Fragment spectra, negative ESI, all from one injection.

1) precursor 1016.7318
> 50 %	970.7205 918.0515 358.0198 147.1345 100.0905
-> A weak lead: Hex2Cer 42:2;O2, C54H101NO13, [M+HCOO]-.

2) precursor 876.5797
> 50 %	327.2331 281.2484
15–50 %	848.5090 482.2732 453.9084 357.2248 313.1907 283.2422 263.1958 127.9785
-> Probably PC 40:7, C48H82NO8P, as [M+HCOO]-. Estimated probability 0.81.
Fragment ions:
281.2484 = C18H33O2-
283.2422 = C21H31-
313.1907 = C16H27NO5-•
327.2331 = C22H31O2-

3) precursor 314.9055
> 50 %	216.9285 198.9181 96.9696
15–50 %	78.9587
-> Likely inorganic or metal-containing ion. Estimated probability 0.80.

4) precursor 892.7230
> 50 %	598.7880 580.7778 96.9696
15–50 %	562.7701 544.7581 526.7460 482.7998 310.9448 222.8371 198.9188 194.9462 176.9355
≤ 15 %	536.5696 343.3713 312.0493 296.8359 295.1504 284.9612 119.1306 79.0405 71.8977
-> Unassigned.

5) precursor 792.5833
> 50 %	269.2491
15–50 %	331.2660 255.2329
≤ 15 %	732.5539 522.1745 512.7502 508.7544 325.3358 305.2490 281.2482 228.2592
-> Ion C42H83NO10P-, likely [M+HCOO]- of C41H82NO8P; structure open. Likely class: Glycerophospholipids. Estimated probability 0.84.
Fragment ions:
255.2329 = C16H31O2-
269.2491 = C17H33O2-
281.2482 = C18H33O2-
305.2490 = C20H33O2-
732.5539 = C40H79NO8P- (C2H4O2 lost)

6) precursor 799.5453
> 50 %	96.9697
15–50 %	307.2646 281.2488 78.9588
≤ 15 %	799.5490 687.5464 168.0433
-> Ion formula probably C44H78O10P-.

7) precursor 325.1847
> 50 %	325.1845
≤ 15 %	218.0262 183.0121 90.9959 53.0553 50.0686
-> Ion formula probably C18H29O3S-. Estimated probability 0.51.
Fragment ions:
183.0121 = C8H7O3S-
325.1845 = precursor
Possible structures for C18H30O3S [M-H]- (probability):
Dodecylbenzenesulfonic acid, CCCCCCCCCCCCc1ccc(S(=O)(=O)O)cc1 (0.30)
something else (0.70)

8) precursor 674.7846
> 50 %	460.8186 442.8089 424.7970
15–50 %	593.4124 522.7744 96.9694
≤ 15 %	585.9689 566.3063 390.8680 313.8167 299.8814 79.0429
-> Likely inorganic or metal-containing ion. Estimated probability 0.80.

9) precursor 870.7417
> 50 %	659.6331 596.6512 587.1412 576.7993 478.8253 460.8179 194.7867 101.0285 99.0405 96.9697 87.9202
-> Ion formula probably C51H100NO9-. Some main peaks are unassigned, so the spectrum may be mixed.

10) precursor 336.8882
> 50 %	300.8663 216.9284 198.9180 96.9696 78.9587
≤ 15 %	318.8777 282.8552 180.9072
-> Likely inorganic or metal-containing ion. Estimated probability 0.80.

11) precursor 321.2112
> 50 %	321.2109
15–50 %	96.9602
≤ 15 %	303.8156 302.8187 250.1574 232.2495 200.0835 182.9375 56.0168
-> Ion formula probably C16H33O4S-. Likely class: Organic sulfuric acids and derivatives. Estimated probability 0.66.
Fragment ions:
96.9602 = HO4S-
321.2109 = precursor
Possible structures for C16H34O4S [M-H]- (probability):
Hexadecyl sulfate, CCCCCCCCCCCCCCCCOS(=O)(=O)O (0.16)
hexadecan-2-yl hydrogen sulfate, CCCCCCCCCCCCCCC(C)OS(=O)(=O)O (0.06)
2-hexyldecyl hydrogen sulfate, CCCCCCCCC(CCCCCC)COS(=O)(=O)O (0.05)
7-methylpentadecyl hydrogen sulfate, CCCCCCCCC(C)CCCCCCOS(=O)(=O)O (0.05)
8-methylpentadecyl hydrogen sulfate, CCCCCCCC(C)CCCCCCCOS(=O)(=O)O (0.04)
something else (0.64)

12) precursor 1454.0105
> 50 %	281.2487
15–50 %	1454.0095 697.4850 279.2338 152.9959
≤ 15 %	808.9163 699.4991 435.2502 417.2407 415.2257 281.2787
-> Ion formula probably C81H147O17P2-. This scan alone may not settle the call. Estimated probability 0.68.
Fragment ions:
152.9959 = C3H6O5P-
279.2338 = C18H31O2-
281.2487 = C18H33O2-
415.2257 = C21H36O6P-
417.2407 = C21H38O6P-
435.2502 = C21H40O7P-
1454.0095 = precursor

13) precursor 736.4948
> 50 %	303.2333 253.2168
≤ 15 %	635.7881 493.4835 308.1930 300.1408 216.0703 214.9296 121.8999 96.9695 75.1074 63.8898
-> Composition C41H71NO8P-; not identified further. Likely class: Glycerophospholipids. Estimated probability 1.00.
Fragment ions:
96.9695 = H2O4P-
253.2168 = C16H29O2-
300.1408 = C21H18NO-
303.2333 = C20H31O2-

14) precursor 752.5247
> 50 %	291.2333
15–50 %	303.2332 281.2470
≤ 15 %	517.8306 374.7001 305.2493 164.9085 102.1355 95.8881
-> Ion C42H75NO8P-, likely [M-H]- of C42H76NO8P; structure open. This scan alone may not settle the call. Estimated probability 0.78.
Fragment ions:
291.2333 = C19H31O2-
303.2332 = C20H31O2-
305.2493 = C20H33O2-

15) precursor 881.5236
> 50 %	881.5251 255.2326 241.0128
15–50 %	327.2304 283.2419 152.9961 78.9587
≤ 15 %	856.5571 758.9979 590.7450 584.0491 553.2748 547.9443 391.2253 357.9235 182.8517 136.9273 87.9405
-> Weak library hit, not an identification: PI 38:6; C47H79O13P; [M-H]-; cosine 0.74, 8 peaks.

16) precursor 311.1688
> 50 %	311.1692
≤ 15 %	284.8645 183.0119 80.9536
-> Tentatively C11-LAS, CCCCCCC(CCCC)c1ccc(S(=O)(=O)O)cc1 or a related isomer (C17H28O3S, [M-H]-). Estimated probability 0.64.
Fragment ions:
183.0119 = C8H7O3S-
311.1692 = precursor
Possible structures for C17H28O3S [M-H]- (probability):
C11-LAS, CCCCCCC(CCCC)c1ccc(S(=O)(=O)O)cc1 (0.24)
4-undecan-3-ylbenzenesulfonic acid, CCCCCCCCC(CC)c1ccc(S(=O)(=O)O)cc1 (0.08)
something else (0.68)

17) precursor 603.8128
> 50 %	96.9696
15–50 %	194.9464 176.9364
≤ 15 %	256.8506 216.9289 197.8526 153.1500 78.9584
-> Likely inorganic or metal-containing ion. Estimated probability 0.80.

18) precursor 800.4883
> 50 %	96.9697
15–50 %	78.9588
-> Ion formula probably C45H71NO9P-. Estimated probability 0.50.
Fragment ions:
78.9588 = O3P-
96.9697 = H2O4P-

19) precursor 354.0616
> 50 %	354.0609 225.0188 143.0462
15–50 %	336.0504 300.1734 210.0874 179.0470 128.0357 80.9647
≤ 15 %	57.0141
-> Tentatively Glutathionesulfonic acid, NC(CCC(=O)NC(CS(=O)(=O)O)C(=O)NCC(=O)O)C(=O)O or a related isomer (C10H17N3O9S, [M-H]-). Likely class: Carboxylic acids and derivatives. Estimated probability 0.64.
Fragment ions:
80.9647 = HO3S-
128.0357 = C5H6NO3-
143.0462 = C5H7N2O3-
179.0470 = C8H7N2O3-
225.0188 = C5H9N2O6S-
336.0504 = C10H14N3O8S- (H2O lost)
354.0609 = precursor
Possible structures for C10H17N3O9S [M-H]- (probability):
Glutathionesulfonic acid, NC(CCC(=O)NC(CS(=O)(=O)O)C(=O)NCC(=O)O)C(=O)O (0.64)
NC(CCC(=O)NC(COOOS)C(=O)NCC(=O)O)C(=O)O (0.04)
something else (0.32)

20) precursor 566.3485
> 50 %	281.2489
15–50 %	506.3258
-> Probably LPC 18:1, C26H52NO7P, as [M+HCOO]-. Estimated probability 0.85.
Fragment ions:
281.2489 = C18H33O2-
506.3258 = C25H49NO7P- (C2H4O2 lost)

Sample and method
Organism: Homo sapiens
Instrument: Thermo Q Exactive Orbitrap
Material: LNCaP AI cells
Method: negative polarity, reversed-phase C18
Extract: butanol-methanol (1:1)
Strain: LNCaP AI
Run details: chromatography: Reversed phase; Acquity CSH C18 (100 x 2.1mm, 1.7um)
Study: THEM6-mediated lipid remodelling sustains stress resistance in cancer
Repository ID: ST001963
